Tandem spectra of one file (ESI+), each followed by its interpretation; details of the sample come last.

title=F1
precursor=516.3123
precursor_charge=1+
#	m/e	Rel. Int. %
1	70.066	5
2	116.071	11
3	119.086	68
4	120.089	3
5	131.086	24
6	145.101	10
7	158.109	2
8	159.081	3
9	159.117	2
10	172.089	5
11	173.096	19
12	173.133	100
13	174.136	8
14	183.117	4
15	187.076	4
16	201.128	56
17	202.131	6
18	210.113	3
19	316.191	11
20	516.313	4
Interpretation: Small ions: 145.101 C11H13+, 131.086 C10H11+, 119.086 C9H11+, 116.071 C5H10NO2+. Elutes at 2717 s.

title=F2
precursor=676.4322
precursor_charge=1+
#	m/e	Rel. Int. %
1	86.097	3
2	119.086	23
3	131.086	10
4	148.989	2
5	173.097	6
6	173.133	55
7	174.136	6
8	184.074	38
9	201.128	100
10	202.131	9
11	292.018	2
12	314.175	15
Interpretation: Small ions: 131.086 C10H11+, 119.086 C9H11+. Elutes at 2839 s.

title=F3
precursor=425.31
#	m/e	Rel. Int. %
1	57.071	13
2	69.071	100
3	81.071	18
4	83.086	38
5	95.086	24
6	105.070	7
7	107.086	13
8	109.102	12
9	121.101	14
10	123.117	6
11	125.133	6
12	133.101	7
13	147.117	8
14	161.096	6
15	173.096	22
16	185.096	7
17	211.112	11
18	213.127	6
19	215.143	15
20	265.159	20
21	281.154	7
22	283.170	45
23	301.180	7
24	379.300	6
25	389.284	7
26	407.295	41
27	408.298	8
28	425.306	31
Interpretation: Small ions: 147.117 C11H15+, 133.101 C10H13+, 125.133 C9H17+, 123.117 C9H15+, 121.101 C9H13+, 109.102 C8H13+, 107.086 C8H11+, 105.070 C8H9+, 95.086 C7H11+, 83.086 C6H11+, 81.071 C6H9+, 69.071 C5H9+, 57.071 C4H9+. Elutes at 2825 s.

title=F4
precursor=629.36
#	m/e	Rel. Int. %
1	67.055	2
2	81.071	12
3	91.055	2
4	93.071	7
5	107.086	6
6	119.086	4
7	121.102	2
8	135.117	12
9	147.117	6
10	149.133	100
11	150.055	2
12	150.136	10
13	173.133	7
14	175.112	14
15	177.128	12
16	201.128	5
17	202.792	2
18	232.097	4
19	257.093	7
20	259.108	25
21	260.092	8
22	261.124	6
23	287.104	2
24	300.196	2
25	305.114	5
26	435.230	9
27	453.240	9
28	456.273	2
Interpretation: Small ions: 149.133 C11H17+, 147.117 C11H15+, 107.086 C8H11+, 93.071 C7H9+, 81.071 C6H9+. Elutes at 2712 s.

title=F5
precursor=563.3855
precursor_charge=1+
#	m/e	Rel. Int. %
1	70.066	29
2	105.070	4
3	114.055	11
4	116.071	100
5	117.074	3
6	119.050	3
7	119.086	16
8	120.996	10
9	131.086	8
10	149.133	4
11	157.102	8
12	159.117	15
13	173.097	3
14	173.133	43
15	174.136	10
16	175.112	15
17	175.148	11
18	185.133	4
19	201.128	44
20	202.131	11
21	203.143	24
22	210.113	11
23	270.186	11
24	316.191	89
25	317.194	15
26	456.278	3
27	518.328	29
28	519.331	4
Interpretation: Small ions: 159.117 C12H15+, 157.102 C12H13+, 131.086 C10H11+, 119.086 C9H11+, 116.071 C5H10NO2+, 114.055 C5H8NO2+, 70.066 C4H8N+. Commonly read as 70.066 (proline immonium), though other structures fit. Elutes at 2756 s.

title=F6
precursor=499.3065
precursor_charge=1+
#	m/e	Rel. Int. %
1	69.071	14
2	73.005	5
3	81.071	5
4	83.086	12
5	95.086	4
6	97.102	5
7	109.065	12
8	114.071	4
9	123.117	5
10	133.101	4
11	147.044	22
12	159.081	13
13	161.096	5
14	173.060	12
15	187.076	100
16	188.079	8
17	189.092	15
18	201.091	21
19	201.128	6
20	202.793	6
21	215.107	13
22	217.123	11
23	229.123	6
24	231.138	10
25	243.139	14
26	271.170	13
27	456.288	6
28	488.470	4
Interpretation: Small ions: 123.117 C9H15+, 109.065 C7H9O+, 97.102 C7H13+, 83.086 C6H11+, 69.071 C5H9+. Elutes at 2720 s.

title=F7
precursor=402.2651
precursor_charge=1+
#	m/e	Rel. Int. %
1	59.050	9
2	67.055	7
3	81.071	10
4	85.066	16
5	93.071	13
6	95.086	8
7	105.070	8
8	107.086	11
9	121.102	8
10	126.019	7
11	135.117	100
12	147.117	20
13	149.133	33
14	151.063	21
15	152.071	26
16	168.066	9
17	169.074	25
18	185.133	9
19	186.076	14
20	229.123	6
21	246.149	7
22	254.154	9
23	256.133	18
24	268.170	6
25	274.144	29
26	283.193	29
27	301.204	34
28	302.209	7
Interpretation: Small ions: 149.133 C11H17+, 147.117 C11H15+, 126.019 C5H4NO3+, 121.102 C9H13+, 107.086 C8H11+, 105.070 C8H9+, 95.086 C7H11+, 93.071 C7H9+, 85.066 C5H9O+, 81.071 C6H9+, 67.055 C5H7+, 59.050 C3H7O+. Elutes at 2705 s.

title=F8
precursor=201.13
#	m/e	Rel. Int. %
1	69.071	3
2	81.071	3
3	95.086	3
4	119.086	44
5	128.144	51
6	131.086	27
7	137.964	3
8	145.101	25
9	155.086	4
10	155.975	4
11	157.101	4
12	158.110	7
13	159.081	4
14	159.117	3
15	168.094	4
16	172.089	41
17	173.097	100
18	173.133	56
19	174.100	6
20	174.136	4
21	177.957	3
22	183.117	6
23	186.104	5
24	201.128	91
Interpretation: Small ions: 128.144 C8H18N+. Elutes at 2696 s.

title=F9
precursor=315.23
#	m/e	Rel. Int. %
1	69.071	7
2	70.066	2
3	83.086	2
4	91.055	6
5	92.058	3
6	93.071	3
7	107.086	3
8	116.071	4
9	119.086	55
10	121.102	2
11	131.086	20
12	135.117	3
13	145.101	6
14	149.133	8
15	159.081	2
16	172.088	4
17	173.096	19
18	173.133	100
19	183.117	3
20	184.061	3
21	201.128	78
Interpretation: Small ions: 149.133 C11H17+, 145.101 C11H13+, 119.086 C9H11+, 91.055 C7H7+, 69.071 C5H9+. Elutes at 2801 s.

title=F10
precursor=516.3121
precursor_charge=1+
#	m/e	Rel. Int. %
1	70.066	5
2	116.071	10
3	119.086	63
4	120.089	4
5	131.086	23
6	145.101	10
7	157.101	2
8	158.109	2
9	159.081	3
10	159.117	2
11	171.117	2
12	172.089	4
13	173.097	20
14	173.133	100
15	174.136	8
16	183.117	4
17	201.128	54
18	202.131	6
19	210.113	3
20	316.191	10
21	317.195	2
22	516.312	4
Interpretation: Small ions: 145.101 C11H13+, 131.086 C10H11+, 119.086 C9H11+, 116.071 C5H10NO2+. Elutes at 2696 s.

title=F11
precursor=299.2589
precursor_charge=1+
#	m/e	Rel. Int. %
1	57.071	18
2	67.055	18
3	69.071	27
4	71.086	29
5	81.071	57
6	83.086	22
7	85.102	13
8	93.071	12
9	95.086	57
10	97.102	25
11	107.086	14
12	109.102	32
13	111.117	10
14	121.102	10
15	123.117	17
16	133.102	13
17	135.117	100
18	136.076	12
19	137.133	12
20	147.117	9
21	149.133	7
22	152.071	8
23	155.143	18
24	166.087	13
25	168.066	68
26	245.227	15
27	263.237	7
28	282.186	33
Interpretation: Small ions: 137.133 C10H17+, 123.117 C9H15+, 111.117 C8H15+, 109.102 C8H13+, 97.102 C7H13+, 95.086 C7H11+, 93.071 C7H9+, 85.102 C6H13+, 83.086 C6H11+, 81.071 C6H9+, 71.086 C5H11+, 69.071 C5H9+, 67.055 C5H7+, 57.071 C4H9+. Elutes at 2720 s.

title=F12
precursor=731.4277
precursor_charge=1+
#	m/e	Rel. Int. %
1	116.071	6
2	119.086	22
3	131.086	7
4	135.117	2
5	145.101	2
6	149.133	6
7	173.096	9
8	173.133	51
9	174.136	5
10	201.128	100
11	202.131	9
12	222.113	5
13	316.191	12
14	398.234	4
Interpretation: Small ions: 149.133 C11H17+, 131.086 C10H11+, 119.086 C9H11+, 116.071 C5H10NO2+. Elutes at 2840 s.

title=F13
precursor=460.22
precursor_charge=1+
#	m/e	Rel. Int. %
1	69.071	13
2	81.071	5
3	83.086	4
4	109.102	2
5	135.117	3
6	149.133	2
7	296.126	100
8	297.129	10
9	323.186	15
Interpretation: Small ions: 81.071 C6H9+, 69.071 C5H9+. Elutes at 2783 s.

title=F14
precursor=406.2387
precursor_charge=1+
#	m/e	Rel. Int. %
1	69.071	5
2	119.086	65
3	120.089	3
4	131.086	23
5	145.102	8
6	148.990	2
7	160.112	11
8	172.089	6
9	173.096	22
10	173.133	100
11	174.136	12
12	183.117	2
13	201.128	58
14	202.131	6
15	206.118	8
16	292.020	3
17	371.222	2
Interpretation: Small ions: 160.112 C11H14N+, 145.102 C11H13+, 131.086 C10H11+, 119.086 C9H11+, 69.071 C5H9+. Elutes at 2738 s.

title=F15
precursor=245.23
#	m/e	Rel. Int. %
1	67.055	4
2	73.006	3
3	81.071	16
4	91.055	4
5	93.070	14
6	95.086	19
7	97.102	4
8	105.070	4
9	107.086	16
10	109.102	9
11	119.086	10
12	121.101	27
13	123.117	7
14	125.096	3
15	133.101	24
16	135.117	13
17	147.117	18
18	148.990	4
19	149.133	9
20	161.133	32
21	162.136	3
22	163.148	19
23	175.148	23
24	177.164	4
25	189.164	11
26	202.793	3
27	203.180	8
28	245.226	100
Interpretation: Unknown. Elutes at 2790 s.

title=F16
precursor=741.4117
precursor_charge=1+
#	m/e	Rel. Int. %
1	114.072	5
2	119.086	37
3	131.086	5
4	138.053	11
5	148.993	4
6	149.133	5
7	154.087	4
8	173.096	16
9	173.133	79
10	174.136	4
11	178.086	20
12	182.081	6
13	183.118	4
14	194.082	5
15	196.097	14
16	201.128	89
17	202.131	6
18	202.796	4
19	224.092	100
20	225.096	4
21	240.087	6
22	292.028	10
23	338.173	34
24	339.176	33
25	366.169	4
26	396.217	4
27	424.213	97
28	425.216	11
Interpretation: Small ions: 131.086 C10H11+, 119.086 C9H11+. Elutes at 2793 s.

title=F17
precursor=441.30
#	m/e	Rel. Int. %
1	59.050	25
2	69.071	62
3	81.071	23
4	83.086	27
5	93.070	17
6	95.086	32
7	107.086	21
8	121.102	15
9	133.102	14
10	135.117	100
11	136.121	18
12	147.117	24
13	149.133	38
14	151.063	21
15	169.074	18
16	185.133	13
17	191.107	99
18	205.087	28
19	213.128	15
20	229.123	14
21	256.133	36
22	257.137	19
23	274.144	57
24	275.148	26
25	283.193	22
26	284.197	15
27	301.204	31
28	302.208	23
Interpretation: Small ions: 149.133 C11H17+, 147.117 C11H15+, 133.102 C10H13+, 121.102 C9H13+, 107.086 C8H11+, 95.086 C7H11+, 93.070 C7H9+, 83.086 C6H11+, 81.071 C6H9+, 69.071 C5H9+, 59.050 C3H7O+. Elutes at 2759 s.

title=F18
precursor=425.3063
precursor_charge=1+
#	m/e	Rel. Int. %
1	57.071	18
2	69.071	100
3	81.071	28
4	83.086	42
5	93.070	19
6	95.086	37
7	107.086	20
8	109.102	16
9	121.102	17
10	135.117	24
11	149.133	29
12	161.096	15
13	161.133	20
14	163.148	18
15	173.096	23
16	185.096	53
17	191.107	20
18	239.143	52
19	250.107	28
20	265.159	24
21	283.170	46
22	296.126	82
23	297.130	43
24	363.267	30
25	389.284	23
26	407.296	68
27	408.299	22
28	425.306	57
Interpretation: Small ions: 163.148 C12H19+, 161.133 C12H17+, 149.133 C11H17+, 121.102 C9H13+, 109.102 C8H13+, 107.086 C8H11+, 95.086 C7H11+, 93.070 C7H9+, 83.086 C6H11+, 81.071 C6H9+, 69.071 C5H9+, 57.071 C4H9+. Elutes at 2701 s.

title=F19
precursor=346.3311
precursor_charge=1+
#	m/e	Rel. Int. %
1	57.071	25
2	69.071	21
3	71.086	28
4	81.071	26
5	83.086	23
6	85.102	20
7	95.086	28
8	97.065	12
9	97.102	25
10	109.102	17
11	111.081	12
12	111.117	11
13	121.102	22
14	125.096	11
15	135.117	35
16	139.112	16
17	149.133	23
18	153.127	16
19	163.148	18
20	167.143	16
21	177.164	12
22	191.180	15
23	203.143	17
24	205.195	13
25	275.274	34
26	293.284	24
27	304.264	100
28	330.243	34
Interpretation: Small ions: 121.102 C9H13+, 111.117 C8H15+, 111.081 C7H11O+, 109.102 C8H13+, 97.102 C7H13+, 97.065 C6H9O+, 95.086 C7H11+, 85.102 C6H13+, 83.086 C6H11+, 81.071 C6H9+, 71.086 C5H11+, 69.071 C5H9+, 57.071 C4H9+. Elutes at 2829 s.

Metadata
Source: Aspergillus aculeatus
Instrument: Q Exactive
Data set: FAC-MS A terreus
Tags: FAC-MS
